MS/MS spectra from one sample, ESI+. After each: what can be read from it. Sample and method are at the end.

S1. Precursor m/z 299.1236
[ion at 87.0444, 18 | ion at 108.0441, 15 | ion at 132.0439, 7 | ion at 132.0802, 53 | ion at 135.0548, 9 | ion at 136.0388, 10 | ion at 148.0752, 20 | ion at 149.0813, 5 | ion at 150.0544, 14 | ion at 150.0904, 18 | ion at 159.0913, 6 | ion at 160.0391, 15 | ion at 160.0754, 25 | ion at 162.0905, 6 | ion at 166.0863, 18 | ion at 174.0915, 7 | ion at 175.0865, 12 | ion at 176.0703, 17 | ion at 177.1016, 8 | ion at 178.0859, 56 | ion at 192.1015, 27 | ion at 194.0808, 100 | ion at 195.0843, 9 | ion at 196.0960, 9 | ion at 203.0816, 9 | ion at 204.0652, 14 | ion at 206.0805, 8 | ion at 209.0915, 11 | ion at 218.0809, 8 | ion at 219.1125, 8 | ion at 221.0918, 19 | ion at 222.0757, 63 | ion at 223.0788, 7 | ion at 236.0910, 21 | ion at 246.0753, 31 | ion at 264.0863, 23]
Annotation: Ion formula probably C13H19N2O6+. Confidence 0.81. Observed at 0.8 min.

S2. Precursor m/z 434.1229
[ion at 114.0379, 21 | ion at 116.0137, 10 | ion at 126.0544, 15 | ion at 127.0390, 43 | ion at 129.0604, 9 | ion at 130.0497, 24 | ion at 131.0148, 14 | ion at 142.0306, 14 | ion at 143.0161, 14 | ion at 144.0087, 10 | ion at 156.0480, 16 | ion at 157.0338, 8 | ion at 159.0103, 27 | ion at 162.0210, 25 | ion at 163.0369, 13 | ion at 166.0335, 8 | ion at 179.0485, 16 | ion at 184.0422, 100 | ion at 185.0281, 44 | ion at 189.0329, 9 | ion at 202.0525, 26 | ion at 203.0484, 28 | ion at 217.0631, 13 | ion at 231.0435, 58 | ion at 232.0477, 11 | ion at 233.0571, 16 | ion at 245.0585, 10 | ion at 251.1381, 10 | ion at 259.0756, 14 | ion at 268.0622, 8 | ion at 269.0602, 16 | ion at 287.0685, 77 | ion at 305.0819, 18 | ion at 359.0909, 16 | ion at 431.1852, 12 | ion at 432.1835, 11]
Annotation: C16H24N3O9S+; most likely C16H23N3O9S as [M+H]+. No structure assigned. Confidence 0.76. Observed at 0.8 min.

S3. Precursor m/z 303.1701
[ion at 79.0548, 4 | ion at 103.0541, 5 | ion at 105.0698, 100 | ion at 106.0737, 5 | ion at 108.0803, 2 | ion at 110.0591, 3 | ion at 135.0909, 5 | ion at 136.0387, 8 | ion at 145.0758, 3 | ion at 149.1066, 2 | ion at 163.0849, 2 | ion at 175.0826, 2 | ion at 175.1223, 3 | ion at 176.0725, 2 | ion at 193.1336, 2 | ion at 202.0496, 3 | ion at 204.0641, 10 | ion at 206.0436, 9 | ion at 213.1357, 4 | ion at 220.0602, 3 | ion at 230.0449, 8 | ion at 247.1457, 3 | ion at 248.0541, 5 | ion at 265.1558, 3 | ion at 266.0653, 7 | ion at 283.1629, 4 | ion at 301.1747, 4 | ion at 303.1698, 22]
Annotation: Ion formula probably C17H23N2O3+. Confidence 0.56. Observed at 1.0 min.

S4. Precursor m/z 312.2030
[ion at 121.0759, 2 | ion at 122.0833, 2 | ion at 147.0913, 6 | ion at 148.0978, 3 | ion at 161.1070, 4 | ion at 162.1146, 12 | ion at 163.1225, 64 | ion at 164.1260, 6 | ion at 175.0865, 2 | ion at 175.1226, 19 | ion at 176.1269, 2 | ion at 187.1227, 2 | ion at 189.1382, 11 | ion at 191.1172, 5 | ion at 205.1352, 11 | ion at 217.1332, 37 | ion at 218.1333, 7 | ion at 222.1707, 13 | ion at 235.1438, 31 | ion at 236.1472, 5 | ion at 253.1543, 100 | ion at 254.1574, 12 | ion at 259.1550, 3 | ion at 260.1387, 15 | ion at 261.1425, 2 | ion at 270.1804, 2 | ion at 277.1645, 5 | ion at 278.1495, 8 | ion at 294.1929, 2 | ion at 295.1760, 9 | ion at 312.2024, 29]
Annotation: Ion formula probably C14H26N5O3+. Confidence 0.59. Observed at 0.8 min.

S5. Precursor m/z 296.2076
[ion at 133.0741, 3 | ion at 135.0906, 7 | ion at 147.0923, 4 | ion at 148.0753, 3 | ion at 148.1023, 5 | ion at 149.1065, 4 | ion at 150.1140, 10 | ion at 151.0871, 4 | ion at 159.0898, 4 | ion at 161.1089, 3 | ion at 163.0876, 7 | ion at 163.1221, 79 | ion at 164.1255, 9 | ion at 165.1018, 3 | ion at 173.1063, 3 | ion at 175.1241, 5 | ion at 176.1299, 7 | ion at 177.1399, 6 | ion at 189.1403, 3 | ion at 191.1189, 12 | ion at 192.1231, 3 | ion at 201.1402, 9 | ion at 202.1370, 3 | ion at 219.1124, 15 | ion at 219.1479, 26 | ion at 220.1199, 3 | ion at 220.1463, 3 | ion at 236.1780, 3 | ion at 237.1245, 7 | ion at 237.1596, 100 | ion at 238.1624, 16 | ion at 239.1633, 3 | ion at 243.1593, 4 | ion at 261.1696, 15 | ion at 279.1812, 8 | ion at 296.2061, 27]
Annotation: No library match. Formula: undetermined. Neutral losses: H2O + NH3 to 261.1696. Observed at 1.4 min.

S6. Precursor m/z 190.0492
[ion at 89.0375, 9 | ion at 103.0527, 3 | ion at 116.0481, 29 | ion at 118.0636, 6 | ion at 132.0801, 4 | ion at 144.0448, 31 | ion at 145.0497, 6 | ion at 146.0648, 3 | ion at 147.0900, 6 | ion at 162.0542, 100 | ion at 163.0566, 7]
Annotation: [M+H]+ of C10H7NO3, probably Kynurenic acid, O=C(O)c1cc(=O)c2ccccc2[nH]1. Confidence 0.78. Observed at 1.3 min.
Structure candidates for C10H7NO3 [M+H]+, most likely first: Kynurenic acid, O=C(O)c1cc(=O)c2ccccc2[nH]1, p=78%; 8-hydroxy-2-quinolinecarboxylic acid, O=C(O)c1ccc2cccc(O)c2n1, p=5%; other, p=17%

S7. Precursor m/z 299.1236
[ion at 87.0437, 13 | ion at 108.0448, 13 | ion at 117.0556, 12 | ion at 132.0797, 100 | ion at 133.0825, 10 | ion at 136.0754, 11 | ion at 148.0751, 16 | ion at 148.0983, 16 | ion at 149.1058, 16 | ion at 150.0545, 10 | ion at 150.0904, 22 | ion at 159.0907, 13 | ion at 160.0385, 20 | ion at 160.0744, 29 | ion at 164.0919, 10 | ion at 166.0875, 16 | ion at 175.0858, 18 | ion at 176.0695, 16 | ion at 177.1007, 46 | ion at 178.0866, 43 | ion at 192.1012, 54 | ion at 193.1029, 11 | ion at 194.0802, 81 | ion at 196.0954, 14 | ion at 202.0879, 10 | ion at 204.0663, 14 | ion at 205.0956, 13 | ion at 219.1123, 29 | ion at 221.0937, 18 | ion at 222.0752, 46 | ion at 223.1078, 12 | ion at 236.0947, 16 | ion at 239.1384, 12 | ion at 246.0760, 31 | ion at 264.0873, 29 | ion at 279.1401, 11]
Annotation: Ion formula probably C13H19N2O6+. Confidence 0.59. Observed at 0.9 min.

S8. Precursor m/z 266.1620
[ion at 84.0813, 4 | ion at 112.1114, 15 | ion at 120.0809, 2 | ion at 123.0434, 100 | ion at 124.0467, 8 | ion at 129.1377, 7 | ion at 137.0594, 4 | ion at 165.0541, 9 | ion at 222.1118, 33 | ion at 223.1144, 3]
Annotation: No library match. Formula: undetermined. By mass alone: 129.1377 C7H17N2+, 112.1114 C7H14N+. Observed at 1.6 min.

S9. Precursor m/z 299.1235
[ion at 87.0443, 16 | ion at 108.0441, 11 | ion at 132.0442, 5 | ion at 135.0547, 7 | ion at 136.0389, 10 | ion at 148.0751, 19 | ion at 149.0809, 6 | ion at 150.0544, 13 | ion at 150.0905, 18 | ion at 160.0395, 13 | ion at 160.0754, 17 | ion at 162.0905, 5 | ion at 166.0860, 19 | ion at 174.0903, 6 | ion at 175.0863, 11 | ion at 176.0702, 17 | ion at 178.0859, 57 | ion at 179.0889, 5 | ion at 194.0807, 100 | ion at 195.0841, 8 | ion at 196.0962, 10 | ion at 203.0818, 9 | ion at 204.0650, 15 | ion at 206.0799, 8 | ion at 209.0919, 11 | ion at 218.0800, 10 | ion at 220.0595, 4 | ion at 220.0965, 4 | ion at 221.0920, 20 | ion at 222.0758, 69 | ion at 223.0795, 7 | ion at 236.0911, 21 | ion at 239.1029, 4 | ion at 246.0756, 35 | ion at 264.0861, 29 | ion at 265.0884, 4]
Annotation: Ion formula probably C13H19N2O6+. Confidence 0.81. Observed at 0.8 min.

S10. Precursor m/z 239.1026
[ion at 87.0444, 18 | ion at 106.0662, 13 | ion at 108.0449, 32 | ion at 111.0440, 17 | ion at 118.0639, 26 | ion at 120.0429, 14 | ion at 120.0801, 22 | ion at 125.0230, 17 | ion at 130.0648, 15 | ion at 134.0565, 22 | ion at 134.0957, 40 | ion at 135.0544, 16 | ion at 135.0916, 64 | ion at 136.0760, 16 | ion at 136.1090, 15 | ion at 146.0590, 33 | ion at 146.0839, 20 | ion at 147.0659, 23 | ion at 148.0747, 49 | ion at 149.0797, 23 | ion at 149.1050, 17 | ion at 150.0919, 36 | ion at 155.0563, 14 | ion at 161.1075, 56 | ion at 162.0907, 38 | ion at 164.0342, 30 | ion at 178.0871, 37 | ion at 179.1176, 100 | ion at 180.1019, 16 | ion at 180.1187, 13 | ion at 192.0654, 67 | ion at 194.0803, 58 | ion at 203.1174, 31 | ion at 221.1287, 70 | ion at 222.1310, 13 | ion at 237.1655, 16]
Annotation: C11H15N2O4+; most likely C11H14N2O4 as [M+H]+. No structure assigned. Confidence 0.73. Observed at 0.9 min.

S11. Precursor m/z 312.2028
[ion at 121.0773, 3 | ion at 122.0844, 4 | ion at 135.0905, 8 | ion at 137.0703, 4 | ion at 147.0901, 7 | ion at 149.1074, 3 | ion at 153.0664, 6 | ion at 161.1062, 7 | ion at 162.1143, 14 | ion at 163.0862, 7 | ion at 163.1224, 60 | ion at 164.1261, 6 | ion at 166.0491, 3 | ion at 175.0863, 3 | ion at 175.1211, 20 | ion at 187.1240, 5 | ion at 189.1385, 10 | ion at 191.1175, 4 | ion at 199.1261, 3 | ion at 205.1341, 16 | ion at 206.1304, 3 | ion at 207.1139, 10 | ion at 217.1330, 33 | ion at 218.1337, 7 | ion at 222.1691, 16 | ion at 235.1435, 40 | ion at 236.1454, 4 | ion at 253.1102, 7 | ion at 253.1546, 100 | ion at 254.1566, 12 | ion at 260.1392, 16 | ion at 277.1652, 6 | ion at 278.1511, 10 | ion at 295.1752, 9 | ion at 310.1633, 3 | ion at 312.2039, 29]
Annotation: Ion formula probably C14H26N5O3+. Confidence 0.59. Observed at 0.8 min.

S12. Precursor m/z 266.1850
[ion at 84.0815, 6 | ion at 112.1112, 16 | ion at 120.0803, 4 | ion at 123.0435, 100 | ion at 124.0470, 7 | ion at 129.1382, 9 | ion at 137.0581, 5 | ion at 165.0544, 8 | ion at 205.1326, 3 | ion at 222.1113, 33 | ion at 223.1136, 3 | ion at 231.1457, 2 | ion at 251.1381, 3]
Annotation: Ion formula probably C14H24N3O2+. Another ion of the same compound would help confirm this. Confidence 0.61. Observed at 1.5 min.

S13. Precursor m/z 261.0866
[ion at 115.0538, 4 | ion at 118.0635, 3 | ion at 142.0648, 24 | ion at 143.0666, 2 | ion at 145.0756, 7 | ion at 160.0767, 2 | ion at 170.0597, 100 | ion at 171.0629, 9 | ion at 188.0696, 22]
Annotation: [M+H]+ of C13H12N2O4; best candidate, uncertain: O=C(O)C1Cc2c([nH]c3ccccc23)C(C(=O)O)N1. Confidence 0.59. Observed at 1.5 min.
Structure candidates for C13H12N2O4 [M+H]+, most likely first: O=C(O)C1Cc2c([nH]c3ccccc23)C(C(=O)O)N1, p=59%; other, p=41%

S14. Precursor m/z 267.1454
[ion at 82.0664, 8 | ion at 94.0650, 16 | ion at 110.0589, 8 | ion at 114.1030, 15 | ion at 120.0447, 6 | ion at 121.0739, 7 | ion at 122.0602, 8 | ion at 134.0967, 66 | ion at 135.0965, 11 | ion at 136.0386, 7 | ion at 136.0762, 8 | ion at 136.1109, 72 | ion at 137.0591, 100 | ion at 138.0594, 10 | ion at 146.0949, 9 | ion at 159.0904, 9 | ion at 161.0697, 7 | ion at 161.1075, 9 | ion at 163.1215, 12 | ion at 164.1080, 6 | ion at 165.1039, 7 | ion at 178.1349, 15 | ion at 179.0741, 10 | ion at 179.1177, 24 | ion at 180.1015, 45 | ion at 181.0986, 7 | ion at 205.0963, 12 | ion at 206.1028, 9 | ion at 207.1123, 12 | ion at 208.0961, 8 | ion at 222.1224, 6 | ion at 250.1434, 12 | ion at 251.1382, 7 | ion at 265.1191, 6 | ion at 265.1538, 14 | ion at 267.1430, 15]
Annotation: C12H19N4O3+; most likely C12H18N4O3 as [M+H]+. No structure assigned. This scan alone may not settle the call. Confidence 0.71. Observed at 1.0 min.

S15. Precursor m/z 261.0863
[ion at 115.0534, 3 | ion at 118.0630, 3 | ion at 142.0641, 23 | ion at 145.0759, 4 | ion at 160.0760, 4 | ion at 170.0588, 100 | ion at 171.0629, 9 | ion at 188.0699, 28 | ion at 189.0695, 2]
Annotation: [M+H]+ of C13H12N2O4; best candidate, uncertain: O=C(O)C1Cc2c([nH]c3ccccc23)C(C(=O)O)N1. Confidence 0.59. Observed at 1.5 min.
Structure candidates for C13H12N2O4 [M+H]+, most likely first: O=C(O)C1Cc2c([nH]c3ccccc23)C(C(=O)O)N1, p=59%; other, p=41%

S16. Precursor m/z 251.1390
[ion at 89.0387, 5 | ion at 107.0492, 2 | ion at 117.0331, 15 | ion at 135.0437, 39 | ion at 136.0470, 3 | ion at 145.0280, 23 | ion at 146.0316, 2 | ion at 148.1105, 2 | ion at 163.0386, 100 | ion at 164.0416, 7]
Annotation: [M+H]+ of C13H18N2O3, probably Caffeoyl putrescin, NCCCCNC(=O)C=Cc1ccc(O)c(O)c1. Class: Cinnamic acids and derivatives. Confidence 0.88. Observed at 0.8 min.
Structure candidates for C13H18N2O3 [M+H]+, most likely first: Caffeoyl putrescin, NCCCCNC(=O)C=Cc1ccc(O)c(O)c1, p=88%; other, p=12%

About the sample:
Source: Solanum tuberosum
Mass spectrometer: maXis
Study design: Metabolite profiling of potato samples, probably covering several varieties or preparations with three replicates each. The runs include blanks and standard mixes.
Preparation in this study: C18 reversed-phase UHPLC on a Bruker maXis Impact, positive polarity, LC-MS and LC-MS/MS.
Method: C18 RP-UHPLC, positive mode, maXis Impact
Project: Food potato 2018
